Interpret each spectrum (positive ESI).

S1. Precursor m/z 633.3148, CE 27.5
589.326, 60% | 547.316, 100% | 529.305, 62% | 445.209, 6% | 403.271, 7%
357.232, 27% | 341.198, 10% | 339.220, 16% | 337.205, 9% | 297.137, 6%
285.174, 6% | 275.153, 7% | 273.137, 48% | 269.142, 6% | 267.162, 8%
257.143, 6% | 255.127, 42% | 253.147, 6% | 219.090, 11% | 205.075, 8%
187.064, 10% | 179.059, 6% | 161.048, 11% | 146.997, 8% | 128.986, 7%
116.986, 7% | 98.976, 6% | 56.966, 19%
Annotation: Losses from the precursor: CO2 to 589.326, C3H2O3 to 547.316. Formula: undetermined. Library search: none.

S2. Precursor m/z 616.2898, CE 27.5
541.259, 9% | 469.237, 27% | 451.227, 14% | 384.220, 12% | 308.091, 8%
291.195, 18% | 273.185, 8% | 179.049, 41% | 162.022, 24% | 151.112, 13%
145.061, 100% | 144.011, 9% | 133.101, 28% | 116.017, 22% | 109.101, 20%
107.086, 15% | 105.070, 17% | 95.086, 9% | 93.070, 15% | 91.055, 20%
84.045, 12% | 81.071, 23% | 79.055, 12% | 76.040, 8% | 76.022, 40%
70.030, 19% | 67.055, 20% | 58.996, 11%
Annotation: Fragments with one fitting formula: 145.061 C5H9N2O3+, 133.101 C10H13+, 91.055 C7H7+. Often a marker: 91.055 (benzyl or tropylium); isomers are possible. Formula: undetermined. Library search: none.

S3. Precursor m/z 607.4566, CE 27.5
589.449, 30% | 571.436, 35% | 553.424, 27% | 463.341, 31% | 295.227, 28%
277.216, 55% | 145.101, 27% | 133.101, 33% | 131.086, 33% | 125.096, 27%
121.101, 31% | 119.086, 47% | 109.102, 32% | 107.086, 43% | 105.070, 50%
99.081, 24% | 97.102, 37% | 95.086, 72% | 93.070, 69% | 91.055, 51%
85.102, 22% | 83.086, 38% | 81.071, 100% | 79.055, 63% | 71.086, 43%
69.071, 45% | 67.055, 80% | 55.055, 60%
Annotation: Losses from the precursor: 2 H2O to 571.436. Fragments with one fitting formula: 95.086 C7H11+, 93.070 C7H9+, 91.055 C7H7+. Often a marker: 91.055 (benzyl or tropylium); isomers are possible. Formula: undetermined. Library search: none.

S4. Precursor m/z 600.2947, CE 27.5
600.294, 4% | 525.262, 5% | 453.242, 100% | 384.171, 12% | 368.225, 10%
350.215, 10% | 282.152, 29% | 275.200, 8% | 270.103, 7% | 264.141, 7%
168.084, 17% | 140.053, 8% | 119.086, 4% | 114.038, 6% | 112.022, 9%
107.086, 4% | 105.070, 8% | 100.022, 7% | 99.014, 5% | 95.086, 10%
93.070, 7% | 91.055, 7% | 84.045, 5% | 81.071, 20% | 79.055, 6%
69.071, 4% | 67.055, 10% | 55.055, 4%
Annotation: Fragments with one fitting formula: 105.070 C8H9+, 95.086 C7H11+, 81.071 C6H9+. Formula: undetermined. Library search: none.

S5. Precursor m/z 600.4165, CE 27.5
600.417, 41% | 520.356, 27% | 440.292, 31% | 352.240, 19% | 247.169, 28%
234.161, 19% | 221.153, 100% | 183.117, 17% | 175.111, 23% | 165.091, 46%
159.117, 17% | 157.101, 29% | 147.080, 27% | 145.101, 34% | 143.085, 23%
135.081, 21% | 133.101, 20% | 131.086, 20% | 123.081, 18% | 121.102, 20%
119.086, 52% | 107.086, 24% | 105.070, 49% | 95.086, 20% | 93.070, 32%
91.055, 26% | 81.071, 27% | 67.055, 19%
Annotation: Fragments with one fitting formula: 145.101 C11H13+, 119.086 C9H11+, 105.070 C8H9+. Formula: undetermined. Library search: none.

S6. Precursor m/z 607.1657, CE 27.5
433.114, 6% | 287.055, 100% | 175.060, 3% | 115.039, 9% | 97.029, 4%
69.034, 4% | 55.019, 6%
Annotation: Tentatively CC(=O)OC1C(CO)OC(Oc2c(-c3ccc(O)cc3)oc3cc(OC4OC(C)C(O)C(O)C4O)cc(O)c3c2=O)C1O or a related isomer (C28H30O15, [M+H]+). Class: Flavonoids. (p = 0.52).

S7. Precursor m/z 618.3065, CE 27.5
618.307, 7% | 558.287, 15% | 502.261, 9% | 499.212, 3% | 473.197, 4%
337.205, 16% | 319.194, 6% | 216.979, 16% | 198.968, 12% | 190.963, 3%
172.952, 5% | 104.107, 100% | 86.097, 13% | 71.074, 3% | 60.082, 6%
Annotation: Losses from the precursor: C2H4O2 to 558.287. Fragments with one fitting formula: 104.107 C5H14NO+, 86.097 C5H12N+. Often a marker: 104.107 (choline); isomers are possible. Formula: undetermined. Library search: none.

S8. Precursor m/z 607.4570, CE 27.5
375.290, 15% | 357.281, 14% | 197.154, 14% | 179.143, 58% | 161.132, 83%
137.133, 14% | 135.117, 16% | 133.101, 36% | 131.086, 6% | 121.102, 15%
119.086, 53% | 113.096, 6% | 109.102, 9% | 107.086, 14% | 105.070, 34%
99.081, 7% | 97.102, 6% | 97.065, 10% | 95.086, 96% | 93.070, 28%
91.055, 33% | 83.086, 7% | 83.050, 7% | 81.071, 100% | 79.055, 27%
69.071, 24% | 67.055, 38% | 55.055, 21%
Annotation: Fragments with one fitting formula: 161.132 C12H17+, 95.086 C7H11+, 81.071 C6H9+. Candidate ion formulas, none certain: C36H63O7+ (score 0.80, explains 86%). If right, neutral C36H62O7, [M+H]+. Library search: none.

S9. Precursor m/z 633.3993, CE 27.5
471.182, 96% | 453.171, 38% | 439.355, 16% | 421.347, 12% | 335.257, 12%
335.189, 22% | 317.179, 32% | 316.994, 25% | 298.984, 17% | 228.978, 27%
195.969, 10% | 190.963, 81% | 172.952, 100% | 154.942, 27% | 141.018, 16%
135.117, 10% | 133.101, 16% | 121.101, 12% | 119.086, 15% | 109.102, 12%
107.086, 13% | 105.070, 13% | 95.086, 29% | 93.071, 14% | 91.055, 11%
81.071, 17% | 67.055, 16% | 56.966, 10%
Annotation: Tentative composition C36H57O9+. Some main peaks are unassigned, so the spectrum may be mixed.

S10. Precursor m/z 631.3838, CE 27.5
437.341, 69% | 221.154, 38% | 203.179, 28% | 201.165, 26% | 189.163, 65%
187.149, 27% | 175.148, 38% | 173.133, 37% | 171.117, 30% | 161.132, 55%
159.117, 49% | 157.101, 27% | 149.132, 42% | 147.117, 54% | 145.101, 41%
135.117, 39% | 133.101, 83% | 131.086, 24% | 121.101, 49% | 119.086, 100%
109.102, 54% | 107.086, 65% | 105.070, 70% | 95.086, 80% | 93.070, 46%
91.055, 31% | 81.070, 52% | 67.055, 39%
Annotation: Tentatively CC1(C)CC(O)C2(C(=O)O)CCC3(C)C(=CCC4C5(C)CCC(OC6OC(C(=O)O)C(O)C(O)C6O)C(C)(C)C5CCC43C)C2C1 or a related isomer (C36H56O10, [M+H-H2O]+). (p = 0.51).

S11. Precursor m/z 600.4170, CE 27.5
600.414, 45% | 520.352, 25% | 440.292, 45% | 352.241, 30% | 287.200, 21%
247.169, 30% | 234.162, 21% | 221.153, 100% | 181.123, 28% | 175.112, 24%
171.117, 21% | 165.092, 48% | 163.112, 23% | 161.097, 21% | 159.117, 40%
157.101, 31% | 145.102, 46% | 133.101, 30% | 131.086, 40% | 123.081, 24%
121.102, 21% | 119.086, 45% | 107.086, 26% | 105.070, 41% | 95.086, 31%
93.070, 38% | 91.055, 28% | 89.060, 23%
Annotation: Fragments with one fitting formula: 165.092 C10H13O2+, 145.102 C11H13+, 119.086 C9H11+. Formula: undetermined. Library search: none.

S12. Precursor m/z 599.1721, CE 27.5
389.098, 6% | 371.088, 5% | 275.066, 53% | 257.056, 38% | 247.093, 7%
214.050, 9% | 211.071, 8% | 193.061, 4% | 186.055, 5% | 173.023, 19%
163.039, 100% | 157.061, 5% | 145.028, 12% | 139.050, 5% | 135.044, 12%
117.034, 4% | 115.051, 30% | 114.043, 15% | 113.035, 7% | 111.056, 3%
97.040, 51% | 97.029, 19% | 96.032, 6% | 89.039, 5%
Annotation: Losses from the precursor: C12H20O10 to 275.066. Fragments with one fitting formula: 115.051 C4H7N2O2+, 113.035 C4H5N2O2+, 97.040 C4H5N2O+. Candidate ion formulas, none certain: C25H31N2O15+ (score 0.63, explains 95%). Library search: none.

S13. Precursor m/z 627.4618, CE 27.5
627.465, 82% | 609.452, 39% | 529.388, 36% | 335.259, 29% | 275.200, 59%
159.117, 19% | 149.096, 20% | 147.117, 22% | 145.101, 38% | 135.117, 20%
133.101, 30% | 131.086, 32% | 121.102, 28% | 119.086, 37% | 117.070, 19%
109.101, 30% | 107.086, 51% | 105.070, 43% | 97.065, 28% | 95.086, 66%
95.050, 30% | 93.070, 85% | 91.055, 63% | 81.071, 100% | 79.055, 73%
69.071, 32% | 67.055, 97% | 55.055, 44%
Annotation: Losses from the precursor: H2O to 609.452. Tentative composition C39H63O6+.

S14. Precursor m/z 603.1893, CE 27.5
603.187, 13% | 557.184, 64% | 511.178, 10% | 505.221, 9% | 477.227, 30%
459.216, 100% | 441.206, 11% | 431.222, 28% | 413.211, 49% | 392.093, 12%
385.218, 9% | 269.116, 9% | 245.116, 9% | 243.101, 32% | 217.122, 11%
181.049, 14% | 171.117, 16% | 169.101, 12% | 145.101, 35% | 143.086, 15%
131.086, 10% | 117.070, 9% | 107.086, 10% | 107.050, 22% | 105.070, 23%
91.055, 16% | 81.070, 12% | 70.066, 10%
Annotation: Fragments with one fitting formula: 145.101 C11H13+, 107.050 C7H7O+, 105.070 C8H9+. Formula: undetermined. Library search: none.

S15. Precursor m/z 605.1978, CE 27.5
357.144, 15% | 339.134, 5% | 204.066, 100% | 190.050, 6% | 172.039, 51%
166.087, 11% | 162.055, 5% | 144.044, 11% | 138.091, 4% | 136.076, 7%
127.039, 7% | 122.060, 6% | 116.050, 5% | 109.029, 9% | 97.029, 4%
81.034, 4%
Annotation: Fragments with one fitting formula: 144.044 C9H6NO+, 136.076 C8H10NO+, 109.029 C6H5O2+. Candidate ion formulas, none certain: C28H33N2O13+ (score 0.50, explains 91%). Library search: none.

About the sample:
Species named by the depositors: Taraxacum mongolicum
Instrument: Q Exactive
Data set: Reference metabolome of Taraxacum mongolicum, several tissues, redundant spectra removed
